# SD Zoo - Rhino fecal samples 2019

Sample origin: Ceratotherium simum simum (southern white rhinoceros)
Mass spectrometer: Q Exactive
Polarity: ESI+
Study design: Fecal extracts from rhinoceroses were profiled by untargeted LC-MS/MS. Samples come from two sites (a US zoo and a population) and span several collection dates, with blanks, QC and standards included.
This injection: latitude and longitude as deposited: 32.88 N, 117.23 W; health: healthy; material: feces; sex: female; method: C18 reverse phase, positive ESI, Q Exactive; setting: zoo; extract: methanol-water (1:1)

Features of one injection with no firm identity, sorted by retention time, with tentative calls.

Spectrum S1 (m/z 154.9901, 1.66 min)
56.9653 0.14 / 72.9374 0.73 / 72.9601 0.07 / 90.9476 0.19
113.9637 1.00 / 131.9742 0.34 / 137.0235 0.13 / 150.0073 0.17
Reads as inorganic or metal-containing ion.

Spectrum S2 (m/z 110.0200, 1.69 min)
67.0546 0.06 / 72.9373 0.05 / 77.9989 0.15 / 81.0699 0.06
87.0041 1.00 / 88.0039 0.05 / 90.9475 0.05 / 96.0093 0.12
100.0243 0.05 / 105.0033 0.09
Likely magnesium adduct ion: MgC2H4N3O+. This scan alone may not settle the call.

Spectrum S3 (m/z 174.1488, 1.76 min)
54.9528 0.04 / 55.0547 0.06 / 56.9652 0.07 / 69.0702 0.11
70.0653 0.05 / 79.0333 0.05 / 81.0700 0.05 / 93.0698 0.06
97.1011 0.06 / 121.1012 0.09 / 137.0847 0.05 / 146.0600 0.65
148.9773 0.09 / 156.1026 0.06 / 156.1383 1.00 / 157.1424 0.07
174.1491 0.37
Tentatively 9-aminononanoic acid, NCCCCCCCCC(=O)O (C9H19NO2, [M+H]+).
Peak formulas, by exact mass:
- 55.0547 = C4H7+
- 69.0702 = C5H9+
- 70.0653 = C4H8N+
- 81.0700 = C6H9+
- 93.0698 = C7H9+
- 97.1011 = C7H13+
- 121.1012 = C9H13+
- 156.1383 = C9H18NO+
- 174.1491 = C9H20NO2+ (precursor)
Structure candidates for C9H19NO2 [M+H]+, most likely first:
- 9-aminononanoic acid, NCCCCCCCCC(=O)O, p=0.64
- not listed, p=0.36

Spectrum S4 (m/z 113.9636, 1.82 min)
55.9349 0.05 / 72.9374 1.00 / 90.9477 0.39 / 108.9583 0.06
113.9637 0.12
Reads as inorganic or metal-containing ion.

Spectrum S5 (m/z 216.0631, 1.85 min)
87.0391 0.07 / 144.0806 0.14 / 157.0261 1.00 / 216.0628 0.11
Ion formula probably C10H11NNaO3+.
Peak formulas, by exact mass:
- 157.0261 = C8H6NaO2+
- 216.0628 = C10H11NNaO3+ (precursor)

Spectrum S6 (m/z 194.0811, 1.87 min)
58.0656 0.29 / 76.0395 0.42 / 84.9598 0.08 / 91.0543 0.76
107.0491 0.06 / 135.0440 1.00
[M+H]+ of C10H11NO3, probably Phenylacetylglycine, O=C(O)CNC(=O)Cc1ccccc1.
Peak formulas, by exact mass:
- 58.0656 = C3H8N+
- 76.0395 = C2H6NO2+
- 91.0543 = C7H7+ benzyl/tropylium
- 107.0491 = C7H7O+
- 135.0440 = C8H7O2+
Structure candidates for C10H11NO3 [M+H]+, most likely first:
- Phenylacetylglycine, O=C(O)CNC(=O)Cc1ccccc1, p=0.90
- not listed, p=0.10

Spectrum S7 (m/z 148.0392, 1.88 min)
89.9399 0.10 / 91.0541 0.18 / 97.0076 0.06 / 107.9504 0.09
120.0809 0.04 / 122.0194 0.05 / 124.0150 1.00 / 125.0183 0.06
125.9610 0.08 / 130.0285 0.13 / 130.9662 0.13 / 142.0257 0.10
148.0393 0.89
Ion formula C8H6NO2+; adduct and structure open. Much of the strong signal is not assigned to this ion.

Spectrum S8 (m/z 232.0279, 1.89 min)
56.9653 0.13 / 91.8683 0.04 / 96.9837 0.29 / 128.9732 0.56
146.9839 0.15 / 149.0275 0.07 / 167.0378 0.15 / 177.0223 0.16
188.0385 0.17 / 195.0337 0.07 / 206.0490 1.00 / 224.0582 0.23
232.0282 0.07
Likely calcium adduct ion: CaC10H10NO3+.

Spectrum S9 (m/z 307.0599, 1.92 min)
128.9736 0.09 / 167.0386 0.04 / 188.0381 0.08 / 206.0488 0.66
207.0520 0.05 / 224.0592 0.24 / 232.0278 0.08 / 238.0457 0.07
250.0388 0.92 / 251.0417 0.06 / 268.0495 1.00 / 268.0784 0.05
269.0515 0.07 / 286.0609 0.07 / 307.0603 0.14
Likely calcium adduct ion: CaC12H15N2O5+.

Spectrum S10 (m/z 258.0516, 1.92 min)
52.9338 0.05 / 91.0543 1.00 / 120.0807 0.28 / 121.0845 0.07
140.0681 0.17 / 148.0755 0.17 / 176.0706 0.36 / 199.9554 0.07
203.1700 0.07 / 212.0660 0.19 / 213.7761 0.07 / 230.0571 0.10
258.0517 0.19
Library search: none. Formula: undetermined. By mass alone: 148.0755 C9H10NO+, 120.0807 C8H10N+, 91.0543 C7H7+. Often a marker: 120.0807 (phenylalanine immonium), 91.0543 (benzyl or tropylium); isomers are possible.

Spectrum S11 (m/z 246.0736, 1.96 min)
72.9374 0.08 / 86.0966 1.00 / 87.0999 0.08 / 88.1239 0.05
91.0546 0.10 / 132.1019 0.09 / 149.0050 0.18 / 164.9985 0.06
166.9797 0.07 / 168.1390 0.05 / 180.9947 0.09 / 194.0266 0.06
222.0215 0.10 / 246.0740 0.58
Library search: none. Formula candidates: C6H17NO7P+ (score 0.09, explains 37%). By mass alone: 132.1019 C6H14NO2+, 91.0546 C7H7+, 86.0966 C5H12N+. Often a marker: 86.0966 (leucine or isoleucine immonium); isomers are possible.

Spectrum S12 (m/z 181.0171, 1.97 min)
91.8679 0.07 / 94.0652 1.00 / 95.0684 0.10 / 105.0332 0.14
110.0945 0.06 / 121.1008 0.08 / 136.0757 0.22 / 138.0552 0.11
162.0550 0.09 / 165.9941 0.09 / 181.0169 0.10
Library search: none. Formula: undetermined. By mass alone: 105.0332 C7H5O+.

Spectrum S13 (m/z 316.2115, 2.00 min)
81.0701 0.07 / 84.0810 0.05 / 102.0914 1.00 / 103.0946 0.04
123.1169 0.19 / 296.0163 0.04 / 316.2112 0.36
C16H30NO5+; most likely C16H29NO5 as [M+H]+. No structure assigned. Likely class: Fatty Acyls.
Peak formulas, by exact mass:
- 81.0701 = C6H9+
- 84.0810 = C5H10N+
- 102.0914 = C5H12NO+
- 123.1169 = C9H15+
- 316.2112 = C16H30NO5+ (precursor)
Structure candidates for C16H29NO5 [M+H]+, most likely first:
- COC(=O)CCC(=O)OCCN1C(C)(C)CC(O)CC1(C)C, p=0.11
- CC1(C)CC(OC(=O)CCCC(=O)O)CC(C)(C)N1CCO (in silico), p=0.03
- COC(=O)CCC(=O)OC1CC(C)(C)N(CCO)C(C)(C)C1 (in silico), p=0.03
- not listed, p=0.83

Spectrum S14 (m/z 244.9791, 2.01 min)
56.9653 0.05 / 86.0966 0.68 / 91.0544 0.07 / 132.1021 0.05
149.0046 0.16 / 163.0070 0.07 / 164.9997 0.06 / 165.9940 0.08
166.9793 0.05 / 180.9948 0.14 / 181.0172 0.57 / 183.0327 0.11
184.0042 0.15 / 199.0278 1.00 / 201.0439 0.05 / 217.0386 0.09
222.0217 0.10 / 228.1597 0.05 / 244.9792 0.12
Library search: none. Formula: undetermined.

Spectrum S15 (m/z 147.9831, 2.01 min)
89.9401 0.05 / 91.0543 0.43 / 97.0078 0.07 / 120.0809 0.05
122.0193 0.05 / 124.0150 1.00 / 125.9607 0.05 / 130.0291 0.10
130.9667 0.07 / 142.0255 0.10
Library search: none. Formula: undetermined.
